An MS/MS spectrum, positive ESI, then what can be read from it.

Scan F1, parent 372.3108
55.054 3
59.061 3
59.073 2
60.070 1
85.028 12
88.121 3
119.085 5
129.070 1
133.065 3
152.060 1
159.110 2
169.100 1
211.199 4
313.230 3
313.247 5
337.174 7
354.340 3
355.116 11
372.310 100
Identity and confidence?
Tentative composition C21H42NO4+. RT 1.2 min.

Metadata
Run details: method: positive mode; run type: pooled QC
Study: Metabolomics Workbench ST000669 - GNPS - Characterization of Retinal Exudates in Coats Disease - lipid profile
